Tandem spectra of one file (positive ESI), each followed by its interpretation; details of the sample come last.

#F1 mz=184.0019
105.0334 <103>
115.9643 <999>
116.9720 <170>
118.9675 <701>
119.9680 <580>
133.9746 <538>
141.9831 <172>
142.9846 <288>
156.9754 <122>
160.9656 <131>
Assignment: Likely inorganic or metal-containing ion. Estimated probability 0.80. Elutes at 348 s.

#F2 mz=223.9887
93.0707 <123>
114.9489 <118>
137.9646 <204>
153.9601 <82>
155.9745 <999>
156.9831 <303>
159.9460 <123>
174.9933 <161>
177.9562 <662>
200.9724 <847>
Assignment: Likely inorganic or metal-containing ion. Estimated probability 0.80. Elutes at 351 s.

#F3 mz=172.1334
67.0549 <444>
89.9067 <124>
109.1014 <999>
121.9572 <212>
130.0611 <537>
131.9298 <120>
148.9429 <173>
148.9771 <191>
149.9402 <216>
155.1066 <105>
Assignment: Likely formula C9H14O2 ([M+NH4]+, ion C9H18NO2+). Some main peaks are unassigned, so the spectrum may be mixed. Elutes at 354 s.

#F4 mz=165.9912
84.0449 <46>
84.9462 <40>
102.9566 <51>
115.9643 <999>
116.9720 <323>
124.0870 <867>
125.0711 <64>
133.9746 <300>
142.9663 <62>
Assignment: No confident formula. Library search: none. Elutes at 354 s.

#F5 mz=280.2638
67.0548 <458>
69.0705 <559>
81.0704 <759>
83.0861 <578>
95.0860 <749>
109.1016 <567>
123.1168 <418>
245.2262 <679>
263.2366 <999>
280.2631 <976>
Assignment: A weak lead: FA 18:2 amide, C18H33NO, [M+H]+. Estimated probability 0.66. Elutes at 363 s.
Fragment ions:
67.0548 C5H7+
69.0705 C5H9+
81.0704 C6H9+
83.0861 C6H11+
95.0860 C7H11+
109.1016 C8H13+
123.1168 C9H15+
245.2262 C18H29+
263.2366 C18H31O+
280.2631 C18H34NO+ precursor

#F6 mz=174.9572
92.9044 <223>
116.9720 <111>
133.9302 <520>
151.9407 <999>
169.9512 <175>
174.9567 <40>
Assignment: Likely inorganic or metal-containing ion. Estimated probability 0.80. Elutes at 365 s.

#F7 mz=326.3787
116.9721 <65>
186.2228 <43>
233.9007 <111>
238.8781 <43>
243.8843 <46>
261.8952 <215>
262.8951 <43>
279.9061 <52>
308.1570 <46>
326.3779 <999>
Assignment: Ion formula probably C22H48N+. Elutes at 372 s.

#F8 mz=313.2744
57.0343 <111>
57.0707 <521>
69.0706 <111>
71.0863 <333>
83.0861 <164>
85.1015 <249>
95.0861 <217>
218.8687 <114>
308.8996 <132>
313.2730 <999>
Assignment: Likely the lipid MG 16:0 (C19H38O4, [M+H-H2O]+). Estimated probability 0.81. Elutes at 376 s.
Fragment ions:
57.0343 C3H5O+
57.0707 C4H9+
69.0706 C5H9+
71.0863 C5H11+
83.0861 C6H11+
85.1015 C6H13+
95.0861 C7H11+
313.2730 C19H37O3+ precursor

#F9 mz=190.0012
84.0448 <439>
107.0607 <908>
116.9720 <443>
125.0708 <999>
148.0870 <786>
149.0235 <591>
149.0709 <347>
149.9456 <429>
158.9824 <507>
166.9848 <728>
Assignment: No confident formula. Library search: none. Elutes at 382 s.

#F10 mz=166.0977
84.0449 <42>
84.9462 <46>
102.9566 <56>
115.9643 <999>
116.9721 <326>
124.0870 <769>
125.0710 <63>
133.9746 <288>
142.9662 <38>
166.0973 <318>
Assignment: Ion formula C8H12N3O+; adduct and structure open. A better scan would help confirm this. Some main peaks are unassigned, so the spectrum may be mixed. Elutes at 392 s.

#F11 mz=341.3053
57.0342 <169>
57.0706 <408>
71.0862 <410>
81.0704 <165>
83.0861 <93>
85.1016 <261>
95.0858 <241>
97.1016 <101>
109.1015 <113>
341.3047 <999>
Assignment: Likely the lipid MG 18:0 (C21H42O4, [M+H-H2O]+). Estimated probability 0.79. Elutes at 407 s.
Fragment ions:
57.0342 C3H5O+
57.0706 C4H9+
71.0862 C5H11+
81.0704 C6H9+
83.0861 C6H11+
85.1016 C6H13+
95.0858 C7H11+
97.1016 C7H13+
109.1015 C8H13+
341.3047 C21H41O3+ precursor

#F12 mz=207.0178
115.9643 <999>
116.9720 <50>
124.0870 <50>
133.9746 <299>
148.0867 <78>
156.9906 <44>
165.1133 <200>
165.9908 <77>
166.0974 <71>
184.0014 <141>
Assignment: No confident formula. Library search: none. Elutes at 408 s.

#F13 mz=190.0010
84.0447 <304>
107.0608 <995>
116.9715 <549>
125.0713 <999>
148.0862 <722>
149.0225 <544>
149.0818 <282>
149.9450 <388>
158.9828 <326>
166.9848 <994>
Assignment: No confident formula. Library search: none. Elutes at 413 s.

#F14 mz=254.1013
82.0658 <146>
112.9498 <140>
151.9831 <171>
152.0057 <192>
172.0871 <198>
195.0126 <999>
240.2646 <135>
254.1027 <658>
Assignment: Small ions: 172.0871 C10H10N3+, 82.0658 C5H8N+. No confident formula. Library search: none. Elutes at 430 s.

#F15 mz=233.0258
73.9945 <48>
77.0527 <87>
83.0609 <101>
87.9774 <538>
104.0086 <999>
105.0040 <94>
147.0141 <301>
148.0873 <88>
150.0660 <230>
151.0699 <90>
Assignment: No confident formula. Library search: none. Elutes at 486 s.

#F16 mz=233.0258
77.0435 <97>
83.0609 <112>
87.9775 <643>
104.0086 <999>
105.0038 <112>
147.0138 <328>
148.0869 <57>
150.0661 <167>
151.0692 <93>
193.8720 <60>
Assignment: No confident formula. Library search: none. Elutes at 548 s.

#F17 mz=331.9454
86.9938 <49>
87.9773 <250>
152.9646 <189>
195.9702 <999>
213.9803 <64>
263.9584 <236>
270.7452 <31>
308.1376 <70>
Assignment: Likely inorganic or metal-containing ion. Estimated probability 0.80. Elutes at 572 s.

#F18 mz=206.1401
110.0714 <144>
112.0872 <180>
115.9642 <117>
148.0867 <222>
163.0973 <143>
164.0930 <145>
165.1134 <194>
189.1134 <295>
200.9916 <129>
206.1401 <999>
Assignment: Ion formula C10H16N5+; adduct and structure open. A better scan would help confirm this. Estimated probability 0.97. Elutes at 603 s.
Fragment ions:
110.0714 C5H8N3+
112.0872 C5H10N3+
148.0867 C8H10N3+
163.0973 C8H11N4+
164.0930 C7H10N5+
165.1134 C8H13N4+
189.1134 C10H13N4+
206.1401 C10H16N5+ precursor

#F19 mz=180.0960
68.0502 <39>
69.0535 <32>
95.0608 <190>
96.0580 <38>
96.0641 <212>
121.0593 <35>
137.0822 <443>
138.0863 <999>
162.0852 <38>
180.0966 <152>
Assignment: Ion formula C8H11N4O+; adduct and structure open. The selected precursor is its M+1 isotope peak. Elutes at 620 s.

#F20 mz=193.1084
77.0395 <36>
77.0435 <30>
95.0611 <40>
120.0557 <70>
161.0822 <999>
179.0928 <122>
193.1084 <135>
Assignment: Likely formula C9H12N4O ([M+H]+, ion C9H13N4O+). Estimated probability 0.90. Elutes at 633 s.
Fragment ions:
120.0557 C6H6N3+
161.0822 C8H9N4+
179.0928 C8H11N4O+
193.1084 C9H13N4O+ precursor

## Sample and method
Organism or sample type: Homo sapiens
Acquired on: Q Exactive
Method: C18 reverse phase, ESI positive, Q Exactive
Treatment: anti-inflammatory diet
Time: visit T2
Extract: methanol-water (1:1)
Material: blood plasma
Clinical group: rheumatoid arthritis
Project: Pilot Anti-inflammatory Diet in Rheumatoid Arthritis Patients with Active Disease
Keywords: rheumatoid arthritis, diet
